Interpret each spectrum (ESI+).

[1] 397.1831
Major, above 30% of base peak: 123.042, 137.057 [C6H10NaO2+], 193.085 [C9H14NaO3+], 209.079, 267.121 [C12H20NaO5+], 397.184 [precursor]. Moderate, 10-30%: 121.064 [C8H9O+], 163.072, 181.083, 183.063 [C7H12NaO4+], 207.100 [C10H16NaO3+], 223.095 [C10H16NaO4+], 295.159, 395.183.
Which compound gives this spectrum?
Ion formula probably C18H30NaO8+. A better scan would help confirm this. Confidence 0.74. Retention time: 8.4 min.

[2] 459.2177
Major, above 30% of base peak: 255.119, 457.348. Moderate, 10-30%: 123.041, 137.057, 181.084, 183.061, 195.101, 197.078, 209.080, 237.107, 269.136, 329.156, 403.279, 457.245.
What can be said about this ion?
Probably not a sample metabolite as such: magnesium adduct ion, MgC16H38N3O8Cl+. Confidence 0.85. Retention time: 8.5 min.

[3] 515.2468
Major, above 30% of base peak: 121.063 [C6H10NaO+], 123.042, 137.059 [C8H9O2+], 181.084 [C8H14NaO3+], 183.061, 193.085 [C9H14NaO3+], 195.100 [C9H16NaO3+], 197.079 [C8H14NaO4+], 209.077, 237.110 [C11H18NaO4+], 255.122 [C11H20NaO5+], 267.121 [C12H20NaO5+], 325.162 [C15H26NaO6+], 513.264.
Which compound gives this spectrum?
Ion formula probably C23H40NaO11+. A better scan would help confirm this. Confidence 0.74. Retention time: 8.5 min.

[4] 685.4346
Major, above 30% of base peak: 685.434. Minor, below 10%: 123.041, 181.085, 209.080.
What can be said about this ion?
Ion formula C42H63NaO4P+; adduct and structure open. This ion alone may not settle the call. Retention time: 8.7 min.

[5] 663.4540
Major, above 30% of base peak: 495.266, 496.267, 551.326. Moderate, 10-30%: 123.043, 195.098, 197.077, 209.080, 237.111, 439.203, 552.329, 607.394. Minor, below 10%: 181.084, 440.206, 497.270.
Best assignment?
Ion formula C42H64O4P+; adduct and structure open. A better scan would help confirm this. Retention time: 8.7 min.

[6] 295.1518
Major, above 30% of base peak: 179.068 [C8H12NaO3+], 237.110 [C11H18NaO4+ (loss of C3H6O)], 295.151 [precursor]. Moderate, 10-30%: 123.042, 195.099 [C9H16NaO3+], 207.096, 221.115 [C11H18NaO3+ (loss of C3H6O2)], 235.098, 235.128, 238.113, 293.134, 293.175. Minor, below 10%: 164.105, 223.096.
Identity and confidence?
Ion formula probably C14H24NaO5+. Confidence 0.80. Retention time: 8.7 min.
Possible structures for C14H24O5 [M+Na]+ (probability): 0.16 1,2-bis[(4S)-2,2-dimethyl-1,3-dioxolan-4-yl]but-3-en-2-ol, C=CC(O)(CC1COC(C)(C)O1)C1COC(C)(C)O1 | 0.84 not listed

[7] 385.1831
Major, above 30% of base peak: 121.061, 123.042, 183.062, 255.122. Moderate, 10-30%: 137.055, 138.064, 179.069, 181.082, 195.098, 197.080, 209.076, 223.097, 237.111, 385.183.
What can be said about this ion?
Ion formula probably C17H30NaO8+. Retention time: 8.8 min.

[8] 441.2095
Major, above 30% of base peak: 121.062 [C6H10NaO+], 123.041, 177.090 [C9H14NaO2+], 179.069 [C8H12NaO3+], 181.083 [C8H14NaO3+], 183.064, 197.081 [C10H13O4+], 209.080, 223.094 [C10H16NaO4+], 237.108, 251.125, 255.122 [C11H20NaO5+], 295.152 [C14H24NaO5+], 439.224.
Annotation?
C20H34NaO9+; most likely C20H34O9 as [M+Na]+. No structure assigned. A better scan would help confirm this. Confidence 0.77. Retention time: 8.9 min.

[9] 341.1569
Major, above 30% of base peak: 183.064 [C7H12NaO4+], 209.078. Moderate, 10-30%: 123.042, 137.058 [C6H10NaO2+], 139.073 [C6H12NaO2+], 181.082, 191.067, 210.079, 211.092, 223.096, 255.121 [C11H20NaO5+ (loss of C4H6O2)], 339.140, 341.157 [precursor]. Minor, below 10%: 197.116 [C9H18NaO3+].
What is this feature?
Ion formula probably C15H26NaO7+. This spectrum alone may not be enough to confirm it. Confidence 0.51. Retention time: 9.1 min.

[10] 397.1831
Major, above 30% of base peak: 123.042, 137.058 [C6H10NaO2+], 181.084 [C8H14NaO3+], 191.068 [C9H12NaO3+], 193.083 [C9H14NaO3+], 209.078, 223.094 [C10H16NaO4+], 237.108, 267.122, 395.203. Moderate, 10-30%: 163.074, 177.091 [C11H13O2+], 183.062, 205.084 [C10H14NaO3+].
Identity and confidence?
C18H30NaO8+; most likely C18H30O8 as [M+Na]+. No structure assigned. A better scan would help confirm this. Confidence 0.84. Retention time: 9.1 min.

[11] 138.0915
Major, above 30% of base peak: 138.091 [precursor]. Moderate, 10-30%: 94.065 [C6H8N+ (loss of C2H4O)], 95.072, 121.089 [C8H11N+•]. Minor, below 10%: 96.081 [C6H10N+ (loss of C2H2O)], 105.045, 106.067, 108.080, 110.095, 120.079, 122.060 [C7H8NO+ (loss of CH4)], 122.088, 136.075, 136.111.
What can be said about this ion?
C8H12NO+; most likely C8H11NO as [M+H]+. No structure assigned. A better scan would help confirm this. Confidence 0.88. Retention time: 9.2 min.

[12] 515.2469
Major, above 30% of base peak: 123.042, 137.058 [C6H10NaO2+], 181.084 [C8H14NaO3+], 193.085, 195.098, 197.078, 209.079, 237.109, 255.120 [C11H20NaO5+], 267.121 [C12H20NaO5+], 311.150 [C16H23O6+], 325.160. Moderate, 10-30%: 183.064 [C7H12NaO4+], 253.108 [C13H17O5+].
What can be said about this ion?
Ion formula probably C23H40NaO11+. A better scan would help confirm this. Confidence 0.69. Retention time: 9.2 min.

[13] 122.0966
Major, above 30% of base peak: 122.097 [precursor]. Moderate, 10-30%: 79.055 [C6H7+ (loss of C2H5N)], 106.066 [C7H8N+ (loss of CH4)], 107.073 [C7H9N+•], 120.081. Minor, below 10%: 77.038 [C6H5+ (loss of C2H7N)], 80.048, 81.069, 91.055 [C7H7+ (loss of CH5N)], 95.048, 105.044, 108.074.
Best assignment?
C8H12N+; most likely C8H11N as [M+H]+. No structure assigned. Confidence 0.89. Retention time: 9.2 min.
Possible structures for C8H11N [M+H]+ (probability): 0.21 2,4,6-Trimethylpyridine, Cc1cc(C)nc(C)c1 | 0.04 3,5-Xylidine, Cc1cc(C)cc(N)c1 | 0.03 2,3-Xylidine, Cc1cccc(N)c1C | 0.03 2,4-Dimethylaniline, Cc1ccc(N)c(C)c1 | 0.69 not listed

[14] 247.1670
Major, above 30% of base peak: 124.087 [C6H10N3+]. Moderate, 10-30%: 148.088 [C8H10N3+ (loss of C4H9N3)], 165.113 [C8H13N4+ (loss of C4H6N2)]. Minor, below 10%: 107.061 [C6H7N2+], 125.089, 189.116.
What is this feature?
Ion formula probably C12H19N6+. Confidence 0.74. Retention time: 9.3 min.

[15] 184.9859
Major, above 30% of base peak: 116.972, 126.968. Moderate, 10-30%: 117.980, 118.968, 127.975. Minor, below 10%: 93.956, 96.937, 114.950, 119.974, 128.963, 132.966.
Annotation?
Reads as inorganic or metal-containing ion. Confidence 0.80. Retention time: 9.4 min.

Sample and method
Source: Coniochaeta discospora
Mass spectrometer: impact HD
Preparation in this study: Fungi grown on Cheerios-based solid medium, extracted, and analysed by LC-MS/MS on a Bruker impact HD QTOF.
Medium: Cheerios-based medium
Material: fungal culture extract
Study: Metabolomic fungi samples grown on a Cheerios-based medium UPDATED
Keywords: Metabolomic, fungi, Microbes, Cheerios
Accession: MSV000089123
